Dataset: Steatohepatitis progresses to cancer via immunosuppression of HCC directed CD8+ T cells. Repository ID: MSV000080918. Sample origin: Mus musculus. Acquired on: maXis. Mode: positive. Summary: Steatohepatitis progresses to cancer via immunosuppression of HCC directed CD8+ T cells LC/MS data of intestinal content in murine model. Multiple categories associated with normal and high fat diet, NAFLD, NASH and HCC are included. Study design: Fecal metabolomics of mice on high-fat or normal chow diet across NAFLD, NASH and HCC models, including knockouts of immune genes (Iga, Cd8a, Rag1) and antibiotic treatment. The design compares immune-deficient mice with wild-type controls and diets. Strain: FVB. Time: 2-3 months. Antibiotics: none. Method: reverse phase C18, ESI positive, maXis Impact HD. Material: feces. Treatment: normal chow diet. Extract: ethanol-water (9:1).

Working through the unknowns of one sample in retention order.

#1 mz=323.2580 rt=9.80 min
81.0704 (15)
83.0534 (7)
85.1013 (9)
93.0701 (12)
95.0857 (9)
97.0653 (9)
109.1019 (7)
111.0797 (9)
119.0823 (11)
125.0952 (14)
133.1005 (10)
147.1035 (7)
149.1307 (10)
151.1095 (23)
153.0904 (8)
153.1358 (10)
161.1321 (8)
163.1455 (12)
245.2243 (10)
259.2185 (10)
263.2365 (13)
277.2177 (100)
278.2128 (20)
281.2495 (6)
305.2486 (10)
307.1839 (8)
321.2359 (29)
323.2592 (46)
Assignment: Composition C20H35O3+; not identified further.

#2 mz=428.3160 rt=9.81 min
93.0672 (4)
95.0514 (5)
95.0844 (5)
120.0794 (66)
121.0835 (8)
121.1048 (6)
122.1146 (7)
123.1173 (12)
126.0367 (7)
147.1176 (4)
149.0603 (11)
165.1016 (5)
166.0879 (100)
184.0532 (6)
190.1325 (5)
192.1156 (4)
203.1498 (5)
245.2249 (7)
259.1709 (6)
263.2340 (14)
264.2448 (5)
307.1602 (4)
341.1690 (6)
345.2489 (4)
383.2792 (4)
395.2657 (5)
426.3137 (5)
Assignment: Composition C27H42NO3+; not identified further.

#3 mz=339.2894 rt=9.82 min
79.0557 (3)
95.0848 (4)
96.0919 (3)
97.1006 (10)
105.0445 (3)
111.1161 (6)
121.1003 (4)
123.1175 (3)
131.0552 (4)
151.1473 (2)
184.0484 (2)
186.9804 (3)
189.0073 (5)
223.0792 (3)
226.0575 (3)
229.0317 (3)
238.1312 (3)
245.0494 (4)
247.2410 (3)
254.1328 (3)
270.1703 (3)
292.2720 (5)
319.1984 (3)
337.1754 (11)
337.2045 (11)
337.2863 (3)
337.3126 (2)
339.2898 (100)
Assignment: Ion formula probably C21H39O3+.

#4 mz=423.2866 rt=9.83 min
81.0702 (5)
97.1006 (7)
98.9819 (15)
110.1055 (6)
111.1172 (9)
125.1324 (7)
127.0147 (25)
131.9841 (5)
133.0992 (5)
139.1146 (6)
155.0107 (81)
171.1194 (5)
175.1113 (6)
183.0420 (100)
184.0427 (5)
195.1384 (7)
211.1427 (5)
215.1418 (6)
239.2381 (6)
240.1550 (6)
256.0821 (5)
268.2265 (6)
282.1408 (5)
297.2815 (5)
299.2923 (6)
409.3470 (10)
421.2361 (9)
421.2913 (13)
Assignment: Likely formula C21H43O6P ([M+H]+, ion C21H44O6P+). This scan alone may not settle the call. (p = 0.72).
Annotated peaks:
m/z 215.1418 C15H19O+
m/z 195.1384 C12H19O2+
m/z 183.0420 C5H12O5P+
m/z 175.1113 C12H15O+
m/z 155.0107 C3H8O5P+
m/z 127.0147 C2H8O4P+
m/z 125.1324 C9H17+
m/z 111.1172 C8H15+
m/z 97.1006 C7H13+
m/z 81.0702 C6H9+

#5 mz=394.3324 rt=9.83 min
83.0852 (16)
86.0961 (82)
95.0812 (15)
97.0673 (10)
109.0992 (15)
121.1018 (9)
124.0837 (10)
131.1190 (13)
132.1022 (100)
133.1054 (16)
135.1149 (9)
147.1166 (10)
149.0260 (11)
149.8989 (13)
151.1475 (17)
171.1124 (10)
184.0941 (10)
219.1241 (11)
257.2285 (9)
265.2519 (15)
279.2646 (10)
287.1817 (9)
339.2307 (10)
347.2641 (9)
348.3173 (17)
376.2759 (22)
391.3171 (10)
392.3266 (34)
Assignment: Likely the lipid FA 18:2 amide of leucine (C24H43NO3, [M+H]+). (p = 0.75).
Annotated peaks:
m/z 265.2519 C18H33O+
m/z 151.1475 C11H19+
m/z 147.1166 C11H15+
m/z 132.1022 C6H14NO2+
m/z 121.1018 C9H13+
m/z 86.0961 C5H12N+
m/z 83.0852 C6H11+

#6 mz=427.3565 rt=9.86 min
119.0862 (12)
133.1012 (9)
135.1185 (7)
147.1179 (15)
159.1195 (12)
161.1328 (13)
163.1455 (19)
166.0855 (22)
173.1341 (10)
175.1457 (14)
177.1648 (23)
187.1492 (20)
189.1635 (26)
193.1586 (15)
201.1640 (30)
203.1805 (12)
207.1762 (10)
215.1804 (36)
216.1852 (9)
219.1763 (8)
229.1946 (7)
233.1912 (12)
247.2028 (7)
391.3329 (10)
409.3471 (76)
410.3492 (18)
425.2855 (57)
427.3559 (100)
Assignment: Composition C29H47O2+; not identified further. This scan alone may not settle the call.

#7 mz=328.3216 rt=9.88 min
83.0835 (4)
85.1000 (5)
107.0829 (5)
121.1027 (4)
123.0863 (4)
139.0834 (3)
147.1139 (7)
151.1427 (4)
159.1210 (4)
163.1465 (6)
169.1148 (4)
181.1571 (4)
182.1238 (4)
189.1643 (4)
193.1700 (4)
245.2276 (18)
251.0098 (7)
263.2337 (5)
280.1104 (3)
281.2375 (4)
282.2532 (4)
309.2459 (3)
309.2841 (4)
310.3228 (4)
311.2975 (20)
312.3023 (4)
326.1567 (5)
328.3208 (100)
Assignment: Ion formula probably C20H42NO2+.

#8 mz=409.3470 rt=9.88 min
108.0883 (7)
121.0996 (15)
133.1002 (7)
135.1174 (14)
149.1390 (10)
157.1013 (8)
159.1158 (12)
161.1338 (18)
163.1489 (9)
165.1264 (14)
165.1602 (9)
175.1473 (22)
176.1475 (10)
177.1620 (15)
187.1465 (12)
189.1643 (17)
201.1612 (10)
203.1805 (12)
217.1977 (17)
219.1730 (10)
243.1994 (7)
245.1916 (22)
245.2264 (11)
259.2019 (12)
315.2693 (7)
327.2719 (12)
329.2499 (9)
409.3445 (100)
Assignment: Ion formula probably C29H45O+.

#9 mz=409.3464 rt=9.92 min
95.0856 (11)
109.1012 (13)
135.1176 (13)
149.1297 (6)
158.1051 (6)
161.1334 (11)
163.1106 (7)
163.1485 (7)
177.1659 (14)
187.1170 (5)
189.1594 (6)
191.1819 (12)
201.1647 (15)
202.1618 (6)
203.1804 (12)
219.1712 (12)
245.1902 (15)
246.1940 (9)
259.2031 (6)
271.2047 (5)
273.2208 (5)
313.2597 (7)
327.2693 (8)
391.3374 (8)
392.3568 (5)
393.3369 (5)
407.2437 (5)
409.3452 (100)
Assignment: Composition C29H45O+; not identified further. This scan alone may not settle the call.

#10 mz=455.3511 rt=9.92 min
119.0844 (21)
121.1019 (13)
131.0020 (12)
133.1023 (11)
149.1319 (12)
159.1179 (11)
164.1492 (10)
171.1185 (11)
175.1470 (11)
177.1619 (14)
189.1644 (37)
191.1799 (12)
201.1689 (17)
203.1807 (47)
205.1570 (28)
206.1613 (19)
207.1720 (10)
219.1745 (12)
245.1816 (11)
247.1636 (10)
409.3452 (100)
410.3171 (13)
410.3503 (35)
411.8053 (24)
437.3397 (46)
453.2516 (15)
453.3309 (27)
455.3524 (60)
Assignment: Composition C30H47O3+; not identified further.

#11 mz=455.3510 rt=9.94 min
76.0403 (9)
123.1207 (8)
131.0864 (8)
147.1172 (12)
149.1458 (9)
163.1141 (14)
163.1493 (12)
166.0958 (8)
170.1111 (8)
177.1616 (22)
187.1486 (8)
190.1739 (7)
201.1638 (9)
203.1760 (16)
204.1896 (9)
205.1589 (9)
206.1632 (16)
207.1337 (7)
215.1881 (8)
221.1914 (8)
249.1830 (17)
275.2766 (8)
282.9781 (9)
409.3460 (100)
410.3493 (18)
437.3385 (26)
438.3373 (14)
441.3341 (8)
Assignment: Likely formula C30H46O3 ([M+H]+, ion C30H47O3+).

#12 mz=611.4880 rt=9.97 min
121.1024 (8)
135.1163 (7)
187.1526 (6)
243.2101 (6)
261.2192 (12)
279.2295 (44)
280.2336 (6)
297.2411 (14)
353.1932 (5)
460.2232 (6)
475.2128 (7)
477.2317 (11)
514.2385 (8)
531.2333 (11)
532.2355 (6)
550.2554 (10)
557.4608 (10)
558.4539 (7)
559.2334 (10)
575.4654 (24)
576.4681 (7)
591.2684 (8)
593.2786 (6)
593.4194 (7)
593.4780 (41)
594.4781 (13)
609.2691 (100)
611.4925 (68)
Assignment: Losses from the precursor: H2O to 593.4780, 2 H2O to 575.4654. Low-mass fragments fit 135.1163 C10H15+. No confident formula. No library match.

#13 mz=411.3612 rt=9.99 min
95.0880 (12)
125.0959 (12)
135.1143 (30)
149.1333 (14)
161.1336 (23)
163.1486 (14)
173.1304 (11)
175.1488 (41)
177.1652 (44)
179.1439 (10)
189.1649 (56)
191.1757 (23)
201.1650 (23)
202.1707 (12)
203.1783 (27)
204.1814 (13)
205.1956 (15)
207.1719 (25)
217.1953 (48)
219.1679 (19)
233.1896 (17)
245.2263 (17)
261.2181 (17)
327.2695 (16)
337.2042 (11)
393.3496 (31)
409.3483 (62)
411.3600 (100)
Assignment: Ion formula probably C29H47O+.

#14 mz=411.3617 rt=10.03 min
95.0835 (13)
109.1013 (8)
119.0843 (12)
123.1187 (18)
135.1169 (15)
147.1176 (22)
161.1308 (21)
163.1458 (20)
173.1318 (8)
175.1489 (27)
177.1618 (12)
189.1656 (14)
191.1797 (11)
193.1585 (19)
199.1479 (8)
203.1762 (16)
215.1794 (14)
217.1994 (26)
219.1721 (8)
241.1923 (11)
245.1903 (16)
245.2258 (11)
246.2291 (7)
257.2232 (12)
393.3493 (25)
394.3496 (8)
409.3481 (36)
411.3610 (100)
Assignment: Composition C29H47O+; not identified further.

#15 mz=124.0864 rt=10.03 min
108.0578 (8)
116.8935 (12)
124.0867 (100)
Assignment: Ion formula probably C6H10N3+. This scan alone may not settle the call.

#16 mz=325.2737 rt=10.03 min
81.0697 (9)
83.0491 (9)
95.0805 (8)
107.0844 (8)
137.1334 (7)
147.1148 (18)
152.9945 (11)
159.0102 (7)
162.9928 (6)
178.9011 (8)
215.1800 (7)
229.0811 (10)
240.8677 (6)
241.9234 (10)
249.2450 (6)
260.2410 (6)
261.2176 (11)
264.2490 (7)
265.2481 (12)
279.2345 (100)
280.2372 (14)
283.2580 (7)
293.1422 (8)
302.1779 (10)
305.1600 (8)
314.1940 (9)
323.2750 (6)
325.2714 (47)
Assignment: Ion formula probably C20H37O3+.

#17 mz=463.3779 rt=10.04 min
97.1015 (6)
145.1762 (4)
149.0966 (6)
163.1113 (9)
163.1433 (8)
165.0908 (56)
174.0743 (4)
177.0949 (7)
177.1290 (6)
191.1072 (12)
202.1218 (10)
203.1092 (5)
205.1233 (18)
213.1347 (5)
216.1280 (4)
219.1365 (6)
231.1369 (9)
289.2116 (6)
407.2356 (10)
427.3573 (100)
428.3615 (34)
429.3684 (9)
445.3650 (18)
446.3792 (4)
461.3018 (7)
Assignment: Composition C29H51O4+; not identified further. This scan alone may not settle the call. (p = 0.93).
Annotated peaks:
m/z 445.3650 C29H49O3+ (loss of H2O)
m/z 427.3573 C29H47O2+ (loss of 2 H2O)
m/z 231.1369 C15H19O2+
m/z 191.1072 C12H15O2+
m/z 165.0908 C10H13O2+
m/z 163.1113 C11H15O+
m/z 149.0966 C10H13O+
m/z 97.1015 C7H13+

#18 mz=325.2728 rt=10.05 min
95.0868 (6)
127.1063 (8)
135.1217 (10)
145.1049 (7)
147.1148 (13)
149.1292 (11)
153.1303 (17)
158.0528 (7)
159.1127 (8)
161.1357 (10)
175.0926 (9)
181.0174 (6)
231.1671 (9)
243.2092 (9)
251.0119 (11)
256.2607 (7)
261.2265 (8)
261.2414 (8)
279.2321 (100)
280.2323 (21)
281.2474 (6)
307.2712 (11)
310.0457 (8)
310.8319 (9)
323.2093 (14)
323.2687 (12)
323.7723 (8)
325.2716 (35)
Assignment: Ion formula probably C20H37O3+.

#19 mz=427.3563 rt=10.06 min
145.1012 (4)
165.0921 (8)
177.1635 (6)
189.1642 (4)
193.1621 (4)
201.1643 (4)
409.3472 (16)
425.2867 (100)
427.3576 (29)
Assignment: Ion formula probably C29H47O2+. This scan alone may not settle the call. Some main peaks are unassigned, so the spectrum may be mixed.
